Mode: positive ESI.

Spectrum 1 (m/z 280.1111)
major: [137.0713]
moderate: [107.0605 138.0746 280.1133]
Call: Small ions: 137.0713 C7H9N2O+, 107.0605 C6H7N2+. Ranked ion formulas (unconfirmed): C13H18N3O2S+, score 0.28. Eluted at 45 s.

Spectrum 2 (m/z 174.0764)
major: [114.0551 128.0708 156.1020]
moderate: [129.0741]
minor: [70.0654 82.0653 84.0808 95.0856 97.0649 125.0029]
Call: Likely formula C7H11NO4 ([M+H]+, ion C7H12NO4+). (p = 0.84). Eluted at 103 s.
Fragment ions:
114.0551 = C5H8NO2+ (C2H4O2 lost)
128.0708 = C6H10NO2+ (CH2O2 lost)

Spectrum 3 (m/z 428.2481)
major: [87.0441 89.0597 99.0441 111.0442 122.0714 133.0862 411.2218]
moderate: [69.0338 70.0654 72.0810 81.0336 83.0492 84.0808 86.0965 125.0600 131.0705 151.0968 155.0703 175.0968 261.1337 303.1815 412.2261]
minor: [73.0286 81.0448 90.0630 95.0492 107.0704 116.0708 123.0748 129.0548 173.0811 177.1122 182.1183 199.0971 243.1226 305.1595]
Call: Likely formula C18H34O10 ([M+NH4]+, ion C18H38NO10+). (p = 0.86). Eluted at 142 s.
Possible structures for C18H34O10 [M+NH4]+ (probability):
OCCOCCOCCOC1COC2C(OCCOCCOCCO)COC12 (in silico): 15%
not listed: 85%
Fragment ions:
69.0338 = C4H5O+
81.0336 = C5H5O+
83.0492 = C5H7O+
87.0441 = C4H7O2+
89.0597 = C4H9O2+
95.0492 = C6H7O+
99.0441 = C5H7O2+
111.0442 = C6H7O2+
125.0600 = C7H9O2+
129.0548 = C6H9O3+
131.0705 = C6H11O3+
133.0862 = C6H13O3+
151.0968 = C6H15O4+
155.0703 = C8H11O3+
173.0811 = C8H13O4+
175.0968 = C8H15O4+
199.0971 = C10H15O4+
303.1815 = C15H27O6+ (C3H11NO4 lost)
411.2218 = C18H35O10+ (NH3 lost)

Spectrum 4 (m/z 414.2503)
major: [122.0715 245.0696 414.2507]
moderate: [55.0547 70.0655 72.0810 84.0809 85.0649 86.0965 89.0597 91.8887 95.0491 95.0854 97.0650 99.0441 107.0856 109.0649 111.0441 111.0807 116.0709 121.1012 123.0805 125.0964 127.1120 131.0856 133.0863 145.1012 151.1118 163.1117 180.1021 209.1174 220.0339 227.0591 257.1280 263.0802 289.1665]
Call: Small ions: 163.1117 C11H15O+, 151.1118 C10H15O+, 145.1012 C11H13+, 133.0863 C6H13O3+, 131.0856 C10H11+, 127.1120 C8H15O+, 125.0964 C8H13O+, 123.0805 C8H11O+, 122.0715 C6H8N3+, 121.1012 C9H13+, 116.0709 C5H10NO2+, 111.0807 C7H11O+, 111.0441 C6H7O2+, 109.0649 C7H9O+, 107.0856 C8H11+, 99.0441 C5H7O2+, 97.0650 C6H9O+, 95.0854 C7H11+, 95.0491 C6H7O+, 89.0597 C4H9O2+, 86.0965 C5H12N+, 85.0649 C5H9O+, 84.0809 C5H10N+, 72.0810 C4H10N+, 70.0655 C4H8N+, 55.0547 C4H7+. Often a marker: 89.0597 (polyethylene glycol unit), 86.0965 (leucine or isoleucine immonium); isomers are possible. Eluted at 184 s.

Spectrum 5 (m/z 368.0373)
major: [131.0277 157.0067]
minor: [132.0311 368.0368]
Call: Tentatively 5'-hydroxymethyl-5'-desmethylmeloxicam, CN1C(C(=O)Nc2ncc(CO)s2)=C(O)c2ccccc2S1(=O)=O (C14H13N3O5S2, [M+H]+). Likely class: Benzothiazines. (p = 0.69). Eluted at 214 s.
Possible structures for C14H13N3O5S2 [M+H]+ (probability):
5'-hydroxymethyl-5'-desmethylmeloxicam, CN1C(C(=O)Nc2ncc(CO)s2)=C(O)c2ccccc2S1(=O)=O: 69%
Cc1cnc(N(O)C(=O)C2=C(O)c3ccccc3S(=O)(=O)N2C)s1: 4%
not listed: 27%
Fragment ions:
131.0277 = C4H7N2OS+
157.0067 = C5H5N2O2S+
368.0368 = precursor

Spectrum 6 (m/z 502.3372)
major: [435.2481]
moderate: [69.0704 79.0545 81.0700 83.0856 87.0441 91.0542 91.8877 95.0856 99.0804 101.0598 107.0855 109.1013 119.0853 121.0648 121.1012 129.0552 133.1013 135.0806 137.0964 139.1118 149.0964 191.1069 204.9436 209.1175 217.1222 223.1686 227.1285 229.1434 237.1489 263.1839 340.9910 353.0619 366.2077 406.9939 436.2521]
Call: Small ions: 149.0964 C10H13O+, 139.1118 C9H15O+, 137.0964 C9H13O+, 135.0806 C9H11O+, 133.1013 C10H13+, 129.0552 C6H9O3+, 121.1012 C9H13+, 121.0648 C8H9O+, 119.0853 C9H11+, 109.1013 C8H13+, 107.0855 C8H11+, 101.0598 C5H9O2+, 99.0804 C6H11O+, 95.0856 C7H11+, 91.0542 C7H7+, 87.0441 C4H7O2+, 83.0856 C6H11+, 81.0700 C6H9+, 79.0545 C6H7+, 69.0704 C5H9+. Eluted at 269 s.

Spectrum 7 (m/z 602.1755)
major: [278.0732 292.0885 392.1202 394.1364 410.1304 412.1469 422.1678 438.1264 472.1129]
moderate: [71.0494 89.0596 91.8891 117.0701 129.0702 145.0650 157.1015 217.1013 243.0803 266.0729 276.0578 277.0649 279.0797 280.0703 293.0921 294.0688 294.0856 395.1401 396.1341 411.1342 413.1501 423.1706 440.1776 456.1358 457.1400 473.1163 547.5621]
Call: Small ions: 157.1015 C12H13+, 129.0702 C10H9+, 117.0701 C9H9+, 89.0596 C4H9O2+, 71.0494 C4H7O+. Eluted at 308 s.

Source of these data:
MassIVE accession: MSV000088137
